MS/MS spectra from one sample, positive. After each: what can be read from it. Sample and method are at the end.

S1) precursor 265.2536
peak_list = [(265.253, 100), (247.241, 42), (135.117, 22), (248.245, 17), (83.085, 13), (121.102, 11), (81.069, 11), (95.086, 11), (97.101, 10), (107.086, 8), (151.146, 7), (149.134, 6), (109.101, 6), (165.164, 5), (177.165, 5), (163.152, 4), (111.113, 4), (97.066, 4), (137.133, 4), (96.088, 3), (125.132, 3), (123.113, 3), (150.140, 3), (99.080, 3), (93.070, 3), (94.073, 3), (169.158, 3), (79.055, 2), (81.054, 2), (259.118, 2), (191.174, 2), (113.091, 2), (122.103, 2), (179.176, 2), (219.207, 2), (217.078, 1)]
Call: The ion is C18H33O+. Elutes at 6.3 min.
Assigned peaks: 265.253 = C18H33O+ precursor; 247.241 = C18H31+; 169.158 = C11H21O+; 165.164 = C12H21+; 149.134 = C11H17+; 137.133 = C10H17+; 135.117 = C10H15+; 125.132 = C9H17+; 121.102 = C9H13+; 109.101 = C8H13+; 107.086 = C8H11+; 99.080 = C6H11O+; 97.101 = C7H13+; 95.086 = C7H11+; 93.070 = C7H9+; 83.085 = C6H11+; 81.069 = C6H9+; 79.055 = C6H7+

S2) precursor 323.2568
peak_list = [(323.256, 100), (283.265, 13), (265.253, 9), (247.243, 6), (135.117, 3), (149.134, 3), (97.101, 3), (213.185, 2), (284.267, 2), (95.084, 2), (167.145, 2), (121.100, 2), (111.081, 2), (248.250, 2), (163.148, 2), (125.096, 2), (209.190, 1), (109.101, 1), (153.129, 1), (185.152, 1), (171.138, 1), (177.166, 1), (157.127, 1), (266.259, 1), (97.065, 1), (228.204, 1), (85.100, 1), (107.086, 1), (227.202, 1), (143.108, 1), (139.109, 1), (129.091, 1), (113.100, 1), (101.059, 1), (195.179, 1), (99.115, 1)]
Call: Tentative composition C18H36NaO3+. Elutes at 6.3 min.
Assigned peaks: 323.256 = C18H36NaO3+ precursor; 283.265 = C18H35O2+; 265.253 = C18H33O+; 247.243 = C18H31+; 227.202 = C14H27O2+; 213.185 = C13H25O2+; 209.190 = C14H25O+; 171.138 = C10H19O2+; 163.148 = C12H19+; 143.108 = C8H15O2+; 139.109 = C7H16NaO+; 135.117 = C10H15+; 129.091 = C7H13O2+; 125.096 = C8H13O+; 111.081 = C7H11O+; 109.101 = C8H13+; 107.086 = C8H11+; 101.059 = C5H9O2+; 97.101 = C7H13+; 97.065 = C6H9O+; 85.100 = C6H13+

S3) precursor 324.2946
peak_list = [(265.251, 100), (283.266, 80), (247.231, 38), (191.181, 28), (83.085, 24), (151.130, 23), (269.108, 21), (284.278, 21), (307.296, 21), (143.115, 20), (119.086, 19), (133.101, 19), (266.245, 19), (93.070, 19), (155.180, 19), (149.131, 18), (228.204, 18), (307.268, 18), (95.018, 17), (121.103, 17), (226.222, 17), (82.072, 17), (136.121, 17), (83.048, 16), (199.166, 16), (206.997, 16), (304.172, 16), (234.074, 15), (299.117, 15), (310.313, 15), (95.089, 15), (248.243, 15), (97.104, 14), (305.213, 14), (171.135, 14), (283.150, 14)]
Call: Neutral losses: NH3 to 307.268. Low-mass fragments fit 119.086 C9H11+, 93.070 C7H9+, 83.085 C6H11+. No confident formula. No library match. Elutes at 6.4 min.

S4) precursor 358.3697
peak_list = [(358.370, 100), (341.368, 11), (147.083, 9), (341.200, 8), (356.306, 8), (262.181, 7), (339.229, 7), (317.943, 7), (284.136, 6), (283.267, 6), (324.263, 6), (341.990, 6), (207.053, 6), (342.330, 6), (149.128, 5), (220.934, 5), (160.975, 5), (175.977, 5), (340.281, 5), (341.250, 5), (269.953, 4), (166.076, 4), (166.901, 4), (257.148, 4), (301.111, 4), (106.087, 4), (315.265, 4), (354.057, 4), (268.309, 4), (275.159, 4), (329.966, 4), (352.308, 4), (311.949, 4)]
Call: Tentative composition C22H48NO2+. Elutes at 6.4 min.

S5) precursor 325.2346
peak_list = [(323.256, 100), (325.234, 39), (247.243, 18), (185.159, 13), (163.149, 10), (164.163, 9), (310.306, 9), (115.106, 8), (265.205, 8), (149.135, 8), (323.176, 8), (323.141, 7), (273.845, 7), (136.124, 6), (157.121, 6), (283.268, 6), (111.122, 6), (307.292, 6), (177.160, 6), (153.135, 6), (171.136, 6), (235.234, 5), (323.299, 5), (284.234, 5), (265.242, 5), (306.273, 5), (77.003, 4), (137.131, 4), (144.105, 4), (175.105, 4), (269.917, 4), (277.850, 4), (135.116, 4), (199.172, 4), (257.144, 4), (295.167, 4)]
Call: The ion is C17H34NaO4+. Another ion of the same compound would help confirm this. Some main peaks are unassigned, so the spectrum may be mixed. Elutes at 6.4 min.

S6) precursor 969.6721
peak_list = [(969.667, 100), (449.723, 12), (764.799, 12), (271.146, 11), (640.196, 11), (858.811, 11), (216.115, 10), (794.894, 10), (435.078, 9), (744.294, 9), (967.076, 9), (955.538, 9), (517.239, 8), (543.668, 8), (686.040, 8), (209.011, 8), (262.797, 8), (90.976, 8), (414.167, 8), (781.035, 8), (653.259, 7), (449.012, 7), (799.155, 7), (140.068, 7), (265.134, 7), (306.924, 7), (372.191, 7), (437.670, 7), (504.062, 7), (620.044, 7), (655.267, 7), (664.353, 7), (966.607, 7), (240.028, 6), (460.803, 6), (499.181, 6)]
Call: Tentative composition C48H98NaO17+. Another ion of the same compound would help confirm this. Elutes at 6.4 min.

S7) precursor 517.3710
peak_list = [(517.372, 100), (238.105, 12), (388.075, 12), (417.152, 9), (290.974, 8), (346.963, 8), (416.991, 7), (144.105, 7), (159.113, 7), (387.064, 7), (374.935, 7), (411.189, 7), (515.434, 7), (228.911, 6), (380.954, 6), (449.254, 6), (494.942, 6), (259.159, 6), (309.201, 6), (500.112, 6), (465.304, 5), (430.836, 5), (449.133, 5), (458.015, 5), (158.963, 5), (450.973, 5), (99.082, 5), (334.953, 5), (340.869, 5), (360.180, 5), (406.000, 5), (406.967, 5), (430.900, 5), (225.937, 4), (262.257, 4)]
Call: The ion is C26H54NaO8+. Another ion of the same compound would help confirm this. Elutes at 6.5 min.

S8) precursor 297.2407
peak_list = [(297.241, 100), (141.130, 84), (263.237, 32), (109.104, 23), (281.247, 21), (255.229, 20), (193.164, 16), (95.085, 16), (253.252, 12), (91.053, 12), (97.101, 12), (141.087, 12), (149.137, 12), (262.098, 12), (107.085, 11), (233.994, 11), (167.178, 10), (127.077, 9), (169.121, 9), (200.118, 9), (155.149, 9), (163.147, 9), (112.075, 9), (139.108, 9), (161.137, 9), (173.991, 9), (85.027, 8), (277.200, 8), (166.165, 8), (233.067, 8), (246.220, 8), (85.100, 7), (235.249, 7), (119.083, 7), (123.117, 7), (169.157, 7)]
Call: Tentative composition C18H33O3+. A better scan would help confirm this. Elutes at 6.5 min.

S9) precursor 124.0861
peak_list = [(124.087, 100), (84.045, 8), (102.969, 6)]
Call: Tentative composition C6H10N3+. A better scan would help confirm this. Elutes at 6.6 min.

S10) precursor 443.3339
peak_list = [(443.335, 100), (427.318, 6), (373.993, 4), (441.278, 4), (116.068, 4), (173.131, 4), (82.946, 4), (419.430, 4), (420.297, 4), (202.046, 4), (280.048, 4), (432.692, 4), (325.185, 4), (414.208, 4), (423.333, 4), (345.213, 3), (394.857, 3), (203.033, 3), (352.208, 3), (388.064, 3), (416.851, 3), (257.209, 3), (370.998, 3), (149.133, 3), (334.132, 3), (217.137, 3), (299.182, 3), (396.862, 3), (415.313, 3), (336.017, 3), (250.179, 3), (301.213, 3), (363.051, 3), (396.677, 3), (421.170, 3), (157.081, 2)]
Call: Tentative composition C23H48NaO6+. Another ion of the same compound would help confirm this. Elutes at 6.6 min.

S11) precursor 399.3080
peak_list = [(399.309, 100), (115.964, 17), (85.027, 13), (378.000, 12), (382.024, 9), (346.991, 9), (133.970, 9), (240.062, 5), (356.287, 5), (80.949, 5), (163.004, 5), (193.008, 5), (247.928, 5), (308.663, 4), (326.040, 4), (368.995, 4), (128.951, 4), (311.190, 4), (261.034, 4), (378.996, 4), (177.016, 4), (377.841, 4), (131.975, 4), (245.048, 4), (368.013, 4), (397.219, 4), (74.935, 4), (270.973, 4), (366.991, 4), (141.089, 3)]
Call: The ion is C21H44NaO5+. Another ion of the same compound would help confirm this. Elutes at 6.6 min.

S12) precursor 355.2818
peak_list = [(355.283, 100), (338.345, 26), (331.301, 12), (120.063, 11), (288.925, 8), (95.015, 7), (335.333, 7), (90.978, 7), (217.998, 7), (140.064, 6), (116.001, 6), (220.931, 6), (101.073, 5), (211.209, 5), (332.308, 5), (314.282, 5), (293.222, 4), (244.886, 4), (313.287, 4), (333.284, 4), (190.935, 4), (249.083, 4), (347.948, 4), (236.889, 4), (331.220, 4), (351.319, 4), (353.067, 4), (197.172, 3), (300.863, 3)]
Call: Tentative composition C21H39O4+. A better scan would help confirm this. Elutes at 6.6 min.

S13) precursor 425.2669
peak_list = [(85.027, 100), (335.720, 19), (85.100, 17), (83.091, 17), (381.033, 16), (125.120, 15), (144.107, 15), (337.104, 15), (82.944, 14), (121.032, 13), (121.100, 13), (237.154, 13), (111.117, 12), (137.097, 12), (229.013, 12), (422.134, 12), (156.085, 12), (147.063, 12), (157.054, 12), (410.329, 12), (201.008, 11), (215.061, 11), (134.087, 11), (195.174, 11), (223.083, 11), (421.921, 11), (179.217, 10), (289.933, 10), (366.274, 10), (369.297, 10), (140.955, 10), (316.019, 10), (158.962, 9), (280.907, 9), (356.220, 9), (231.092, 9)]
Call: Tentative composition C27H37O4+. A better scan would help confirm this. Some main peaks are unassigned, so the spectrum may be mixed. Elutes at 6.6 min.

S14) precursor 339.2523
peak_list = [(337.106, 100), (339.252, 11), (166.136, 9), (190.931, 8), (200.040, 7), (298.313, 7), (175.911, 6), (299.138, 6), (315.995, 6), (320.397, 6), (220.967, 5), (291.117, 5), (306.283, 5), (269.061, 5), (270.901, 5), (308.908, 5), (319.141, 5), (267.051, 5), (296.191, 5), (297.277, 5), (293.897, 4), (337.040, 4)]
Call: Tentative composition C20H35O4+. A better scan would help confirm this. Some main peaks are unassigned, so the spectrum may be mixed. Elutes at 6.6 min.

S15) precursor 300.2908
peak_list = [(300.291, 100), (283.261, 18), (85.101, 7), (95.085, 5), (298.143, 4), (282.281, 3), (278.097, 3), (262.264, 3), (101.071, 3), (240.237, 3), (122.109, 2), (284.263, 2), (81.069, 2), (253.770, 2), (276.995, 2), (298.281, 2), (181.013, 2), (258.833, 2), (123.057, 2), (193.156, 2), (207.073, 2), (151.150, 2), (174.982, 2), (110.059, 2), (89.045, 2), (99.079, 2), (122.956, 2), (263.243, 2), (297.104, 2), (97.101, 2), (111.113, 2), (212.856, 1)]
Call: Likely formula C18H37NO2 ([M+H]+, ion C18H38NO2+). Elutes at 6.6 min.

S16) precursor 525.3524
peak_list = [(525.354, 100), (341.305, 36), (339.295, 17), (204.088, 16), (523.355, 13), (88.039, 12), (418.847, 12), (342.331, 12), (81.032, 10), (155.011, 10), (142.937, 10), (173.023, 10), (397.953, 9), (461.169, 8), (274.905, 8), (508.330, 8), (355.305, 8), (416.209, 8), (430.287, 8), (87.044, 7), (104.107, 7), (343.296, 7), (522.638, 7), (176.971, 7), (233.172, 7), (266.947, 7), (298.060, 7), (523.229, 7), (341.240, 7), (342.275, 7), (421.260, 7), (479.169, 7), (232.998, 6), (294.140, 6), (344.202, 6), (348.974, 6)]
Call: Low-mass fragments fit 104.107 C5H14NO+, 88.039 C3H6NO2+, 87.044 C4H7O2+. Often a marker: 104.107 (choline); isomers are possible. No confident formula. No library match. Elutes at 6.6 min.

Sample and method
Organism or sample type: Homo sapiens
Acquired on: impact
Study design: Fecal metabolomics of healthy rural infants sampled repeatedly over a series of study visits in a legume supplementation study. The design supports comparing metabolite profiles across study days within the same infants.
Clinical group: healthy
Time: day 0
Material: feces
Method: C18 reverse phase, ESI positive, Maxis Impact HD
Extract: ethanol-water (9:1)
Title: Malawi Legume Study
